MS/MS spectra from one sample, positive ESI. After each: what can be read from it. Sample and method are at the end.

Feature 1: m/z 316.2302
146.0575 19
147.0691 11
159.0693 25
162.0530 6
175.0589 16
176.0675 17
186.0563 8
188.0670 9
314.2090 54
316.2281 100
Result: Ion formula probably C20H30NO2+. This scan alone may not settle the call. It comes off at 322 s.

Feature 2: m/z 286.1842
143.0982 13
147.0674 16
159.0708 18
175.0640 71
176.0669 22
186.0533 100 C11H8NO2+ (loss of C7H16)
187.0589 29
188.0711 17 C11H10NO2+ (loss of C7H14)
198.0954 15
216.1083 18
Result: Likely formula C18H23NO2 ([M+H]+, ion C18H24NO2+). This scan alone may not settle the call. Estimated probability 0.71. It comes off at 332 s.
Possible structures for C18H23NO2 [M+H]+ (probability): 1-hydroxy-2-(non-1-en-1-yl)quinolin-4-one, CCCCCCCC=Cc1cc(=O)c2ccccc2n1O 0.27; CCCCCCCC=Cc1[nH]c2ccccc2c(=O)c1O (in silico) 0.05; none of these 0.68

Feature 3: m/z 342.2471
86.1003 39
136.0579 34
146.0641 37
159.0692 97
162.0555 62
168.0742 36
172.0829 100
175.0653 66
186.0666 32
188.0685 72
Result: Ion formula probably C22H32NO2+. This scan alone may not settle the call. It comes off at 330 s.

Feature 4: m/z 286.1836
130.0665 20 C9H8N+ (loss of C9H16O2)
146.0645 18
159.0734 18
162.0590 15
173.0777 18
174.0656 15
175.0645 100
186.0551 62 C11H8NO2+ (loss of C7H16)
187.0634 29
188.0742 26
Result: Ion formula probably C18H24NO2+. Estimated probability 0.57. It comes off at 341 s.
Possible structures for C18H23NO2 [M+H]+ (probability): 1-hydroxy-2-(non-1-en-1-yl)quinolin-4-one, CCCCCCCC=Cc1cc(=O)c2ccccc2n1O 0.38; none of these 0.62

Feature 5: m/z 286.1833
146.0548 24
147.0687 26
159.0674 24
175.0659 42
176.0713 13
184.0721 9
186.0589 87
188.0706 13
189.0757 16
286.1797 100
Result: Ion formula probably C18H24NO2+. This scan alone may not settle the call. It comes off at 345 s.

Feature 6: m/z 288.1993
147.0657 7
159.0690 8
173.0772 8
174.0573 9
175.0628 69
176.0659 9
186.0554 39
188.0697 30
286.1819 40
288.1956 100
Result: Composition C18H26NO2+; not identified further. It comes off at 330 s.

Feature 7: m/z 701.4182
230.1118 19
239.1525 15
291.1518 15
315.1070 100
333.1131 24
409.2821 56 C20H41O8+
427.2734 17 C23H39O7+
555.3485 22 C28H52NaO9+ (loss of C6H10O4)
556.3541 16
699.3788 21
Result: Ion formula probably C34H62NaO13+. This scan alone may not settle the call. Estimated probability 0.56. It comes off at 322 s.

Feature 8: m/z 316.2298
86.1061 10
146.0606 9 C9H8NO+ (loss of C11H22O)
147.0671 9
159.0664 34
175.0637 43
176.0667 13
186.0546 12
188.0690 26 C11H10NO2+ (loss of C9H20)
314.2129 83
316.2265 100 precursor
Result: Likely formula C20H29NO2 ([M+H]+, ion C20H30NO2+). This scan alone may not settle the call. Estimated probability 0.70. It comes off at 324 s.
Possible structures for C20H29NO2 [M+H]+ (probability): 1-hydroxy-2-undecylquinolin-4-one, CCCCCCCCCCCc1cc(=O)c2ccccc2n1O 0.29; 3-hydroxy-2-undecyl-1H-quinolin-4-one, CCCCCCCCCCCc1[nH]c2ccccc2c(=O)c1O 0.04; none of these 0.67

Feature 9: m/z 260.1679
146.0566 34
147.0598 16
158.0561 10
175.0623 100
176.0580 10
181.0925 11
186.0842 18
188.0720 41 C11H10NO2+ (loss of C5H12)
200.1029 14
258.1456 15
Result: Tentatively 2-heptyl-3-hydroxy-4(1H)-Quinolone, CCCCCCCc1nc2ccccc2c(O)c1O (C16H21NO2, [M+H]+). Estimated probability 0.61. It comes off at 343 s.
Possible structures for C16H21NO2 [M+H]+ (probability): 2-heptyl-3-hydroxy-4(1H)-Quinolone, CCCCCCCc1nc2ccccc2c(O)c1O 0.61; none of these 0.39

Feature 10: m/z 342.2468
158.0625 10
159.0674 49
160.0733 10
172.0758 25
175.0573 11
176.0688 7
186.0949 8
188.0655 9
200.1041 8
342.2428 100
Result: Ion formula probably C22H32NO2+. This scan alone may not settle the call. It comes off at 324 s.

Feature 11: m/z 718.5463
237.2173 36
265.2529 66 C18H33O+
308.2953 32 C20H38NO+
575.5067 64 C37H67O4+ (loss of C2H10NO4P)
576.4889 15
577.5118 100
578.5144 22
579.5228 17
581.7555 15
715.4243 18
Result: Likely formula C39H76NO8P ([M+H]+, ion C39H77NO8P+). This scan alone may not settle the call. Estimated probability 0.83. It comes off at 339 s.

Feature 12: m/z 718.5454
237.2261 15
265.2539 13 C18H33O+
280.2702 13
281.2676 14
282.2749 13
575.5042 55 C37H67O4+ (loss of C2H10NO4P)
576.5010 25 C36H66NO4+ (loss of C3H11O4P)
577.5172 100 C37H69O4+ (loss of C2H8NO4P)
578.5177 35
579.5229 16
Result: Ion formula probably C39H77NO8P+. Estimated probability 0.75. It comes off at 345 s.

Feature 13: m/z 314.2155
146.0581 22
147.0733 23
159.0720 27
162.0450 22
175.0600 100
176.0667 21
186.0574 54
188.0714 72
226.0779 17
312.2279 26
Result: Ion formula probably C20H28NO2+. This scan alone may not settle the call. Much of the strong signal is not assigned to this ion. It comes off at 326 s.

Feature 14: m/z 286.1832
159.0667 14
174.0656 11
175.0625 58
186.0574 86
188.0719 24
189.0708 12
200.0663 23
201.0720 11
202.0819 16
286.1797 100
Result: Likely formula C18H23NO2 ([M+H]+, ion C18H24NO2+). It comes off at 334 s.

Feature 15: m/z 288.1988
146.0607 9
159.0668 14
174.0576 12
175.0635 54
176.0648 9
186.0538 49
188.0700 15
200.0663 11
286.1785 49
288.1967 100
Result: Probably not a sample metabolite as such: calcium adduct ion, CaC17H30N+. Estimated probability 0.56. It comes off at 324 s.

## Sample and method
Sample origin: Pseudomonas aeruginosa
Acquired on: microTOF LC
Study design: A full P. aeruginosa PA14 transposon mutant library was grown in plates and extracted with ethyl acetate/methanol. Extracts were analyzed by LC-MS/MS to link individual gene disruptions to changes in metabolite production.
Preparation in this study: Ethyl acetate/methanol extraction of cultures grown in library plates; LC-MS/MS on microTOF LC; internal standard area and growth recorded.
Extract: ethyl acetate/methanol
Strain: PA14
Genotype: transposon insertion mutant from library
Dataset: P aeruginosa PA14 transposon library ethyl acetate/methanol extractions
